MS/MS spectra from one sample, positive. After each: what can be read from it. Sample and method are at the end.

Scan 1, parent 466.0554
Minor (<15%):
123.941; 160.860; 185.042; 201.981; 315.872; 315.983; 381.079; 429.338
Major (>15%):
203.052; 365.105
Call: Formula candidates: C27H16NO3S2+, score 0.09. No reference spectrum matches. Observed at 2.6 min.

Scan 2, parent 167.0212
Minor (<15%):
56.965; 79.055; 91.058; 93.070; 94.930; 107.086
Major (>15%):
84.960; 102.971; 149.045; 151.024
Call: Likely calcium adduct ion: CaCH9N3O4+. (p = 0.60). Observed at 2.3 min.

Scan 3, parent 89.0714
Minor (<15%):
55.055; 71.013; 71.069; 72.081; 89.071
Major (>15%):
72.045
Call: Neutral losses: NH3 to 72.045. Fragments with one fitting formula: 72.045 C3H6NO+. No formula scored well. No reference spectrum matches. Observed at 3.1 min.

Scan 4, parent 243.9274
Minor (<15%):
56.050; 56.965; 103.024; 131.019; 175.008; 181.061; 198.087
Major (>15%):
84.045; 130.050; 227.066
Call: No formula scored well. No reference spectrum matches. Observed at 2.8 min.

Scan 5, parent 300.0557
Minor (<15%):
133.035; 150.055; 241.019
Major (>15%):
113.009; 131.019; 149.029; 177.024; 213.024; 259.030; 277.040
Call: No formula scored well. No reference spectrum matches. Observed at 4.8 min.

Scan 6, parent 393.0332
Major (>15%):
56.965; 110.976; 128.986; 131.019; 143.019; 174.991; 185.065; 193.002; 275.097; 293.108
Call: No formula scored well. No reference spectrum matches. Observed at 4.8 min.

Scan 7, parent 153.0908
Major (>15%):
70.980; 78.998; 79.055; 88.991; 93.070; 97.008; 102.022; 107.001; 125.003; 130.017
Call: Best ion formula, uncertain: C9H13O2+. The call may need more than this one scan. Some main peaks are unassigned, so the spectrum may be mixed. Observed at 4.5 min.

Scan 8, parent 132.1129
Major (>15%):
55.055 [C4H7+ loss of CH7N3O]; 61.011; 68.050 [C4H6N+ loss of CH8N2O]; 72.081 [C4H10N+ loss of CH4N2O]; 84.045; 86.049; 86.061 [C4H8NO+ loss of CH6N2]; 98.060; 115.087 [C5H11N2O+ loss of NH3]; 122.019
Call: Best ion formula, uncertain: C5H14N3O+. (p = 0.81). Observed at 2.3 min.

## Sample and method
Source: Arabidopsis thaliana
Acquired on: Q Exactive
Sample: time: 6 h after wounding; method: C18 reverse phase, positive ESI, Q Exactive; extract: methanol-water (1:1); material: leaves; genotype: sulfotransferase 2a mutant; treatment: wounding; setting: far-red enriched light
Dataset: Athaliana WT mutant 0-6h positive mode
Repository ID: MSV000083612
